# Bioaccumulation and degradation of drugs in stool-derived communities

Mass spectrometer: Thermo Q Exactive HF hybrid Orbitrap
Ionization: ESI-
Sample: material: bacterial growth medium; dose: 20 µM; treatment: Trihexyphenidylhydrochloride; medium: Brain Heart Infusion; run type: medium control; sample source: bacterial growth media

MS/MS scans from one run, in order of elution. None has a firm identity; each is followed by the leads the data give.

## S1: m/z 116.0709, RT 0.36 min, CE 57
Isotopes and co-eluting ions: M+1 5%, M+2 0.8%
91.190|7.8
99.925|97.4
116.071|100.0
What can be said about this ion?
Composition C5H10NO2-; not identified further. A better scan would help confirm this.

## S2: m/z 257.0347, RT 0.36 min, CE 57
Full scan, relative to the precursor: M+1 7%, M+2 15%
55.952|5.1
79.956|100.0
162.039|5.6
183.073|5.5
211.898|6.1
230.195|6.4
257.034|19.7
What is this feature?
Reads as inorganic or metal-containing ion. (p = 0.65)

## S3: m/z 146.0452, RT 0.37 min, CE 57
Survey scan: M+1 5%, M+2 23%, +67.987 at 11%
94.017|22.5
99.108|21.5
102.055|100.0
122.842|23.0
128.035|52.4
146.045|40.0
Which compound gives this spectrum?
[M-H]- of C5H9NO4; probably glutamic acid, NC(CCC(=O)O)C(=O)O or a near isomer. (p = 0.80).
Ranked candidates for C5H9NO4 [M-H]-: glutamic acid, NC(CCC(=O)O)C(=O)O, p=0.48; threo-beta-Methylaspartic acid, CC(C(=O)O)C(N)C(=O)O, p=0.06; 3-Aminopentanedioic acid, NC(CC(=O)O)CC(=O)O, p=0.04; none of these, p=0.42
Peak assignments: m/z 146.045 C5H8NO4- precursor; m/z 128.035 C5H6NO3-; m/z 102.055 C4H8NO2-

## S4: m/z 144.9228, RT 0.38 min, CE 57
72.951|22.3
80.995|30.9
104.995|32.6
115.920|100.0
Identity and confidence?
Reads as inorganic or metal-containing ion. A better scan would help confirm this. (p = 0.78) The spectrum may be mixed.

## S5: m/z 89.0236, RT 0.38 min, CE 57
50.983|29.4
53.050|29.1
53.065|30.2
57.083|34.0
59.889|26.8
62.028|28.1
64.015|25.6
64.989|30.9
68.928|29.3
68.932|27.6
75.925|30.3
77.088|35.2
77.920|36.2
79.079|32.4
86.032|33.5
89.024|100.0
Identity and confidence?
Tentative composition C3H5O3-. A better scan would help confirm this. Some main peaks are unassigned, so the spectrum may be mixed.

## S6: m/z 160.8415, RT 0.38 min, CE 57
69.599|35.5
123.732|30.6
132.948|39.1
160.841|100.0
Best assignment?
Reads as inorganic or metal-containing ion. A better scan would help confirm this. (p = 0.77)

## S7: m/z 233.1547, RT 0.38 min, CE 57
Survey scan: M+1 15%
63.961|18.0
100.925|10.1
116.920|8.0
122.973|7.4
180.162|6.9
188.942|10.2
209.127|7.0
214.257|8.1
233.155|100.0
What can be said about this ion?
Tentative composition C15H21O2-. A better scan would help confirm this.

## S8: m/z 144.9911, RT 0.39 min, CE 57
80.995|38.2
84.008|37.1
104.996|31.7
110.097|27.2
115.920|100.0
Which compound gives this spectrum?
Tentative composition C3HF4O2-. Some main peaks are unassigned, so the spectrum may be mixed. The spectrum may be mixed.

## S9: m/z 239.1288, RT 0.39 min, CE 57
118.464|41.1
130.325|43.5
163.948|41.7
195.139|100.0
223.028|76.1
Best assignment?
Composition C13H19O4-; not identified further. A better scan would help confirm this. Some main peaks are unassigned, so the spectrum may be mixed. The spectrum may be mixed.

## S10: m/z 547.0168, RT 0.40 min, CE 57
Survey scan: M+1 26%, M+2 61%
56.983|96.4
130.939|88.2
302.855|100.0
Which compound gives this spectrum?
Tentative composition C20H19O14S2-. Another ion of the same compound would help confirm this. Some main peaks are unassigned, so the spectrum may be mixed.

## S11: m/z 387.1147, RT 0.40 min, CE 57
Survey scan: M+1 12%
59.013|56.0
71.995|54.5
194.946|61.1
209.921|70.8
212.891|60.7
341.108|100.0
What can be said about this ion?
Tentative composition C13H23O13-. Some main peaks are unassigned, so the spectrum may be mixed.

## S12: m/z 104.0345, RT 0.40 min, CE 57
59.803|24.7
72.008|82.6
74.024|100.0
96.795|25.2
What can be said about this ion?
[M-H]- of C3H7NO3; best candidate, uncertain: SERINE, NC(CO)C(=O)O. A better scan would help confirm this. (p = 0.69).
Ranked candidates for C3H7NO3 [M-H]-: SERINE, NC(CO)C(=O)O, p=0.69; 2,3-dihydroxypropanamide, NC(=O)C(O)CO, p=0.08; none of these, p=0.23
Peak assignments: m/z 74.024 C2H4NO2-; m/z 72.008 C2H2NO2-

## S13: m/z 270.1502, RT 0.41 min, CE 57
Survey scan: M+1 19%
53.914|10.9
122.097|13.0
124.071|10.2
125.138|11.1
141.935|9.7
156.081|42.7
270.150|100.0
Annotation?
Tentative composition C17H20NO2-. A better scan would help confirm this. (p = 0.83).
Peak assignments: m/z 270.150 C17H20NO2- precursor; m/z 156.081 C11H10N-; m/z 122.097 C8H12N-

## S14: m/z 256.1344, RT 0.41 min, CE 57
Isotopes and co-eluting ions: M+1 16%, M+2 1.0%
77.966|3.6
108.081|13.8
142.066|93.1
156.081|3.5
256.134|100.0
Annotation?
Tentative composition C16H18NO2-. (p = 0.78).
Peak assignments: m/z 256.134 C16H18NO2- precursor; m/z 142.066 C10H8N-; m/z 108.081 C7H10N-

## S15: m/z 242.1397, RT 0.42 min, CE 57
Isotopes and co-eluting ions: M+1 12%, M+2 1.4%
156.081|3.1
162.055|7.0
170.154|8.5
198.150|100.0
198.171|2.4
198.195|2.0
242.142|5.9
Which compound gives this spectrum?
Tentative composition C12H20NO4-. (p = 0.56).
Peak assignments: m/z 198.150 C11H20NO2-; m/z 170.154 C10H20NO-; m/z 162.055 C9H8NO2-
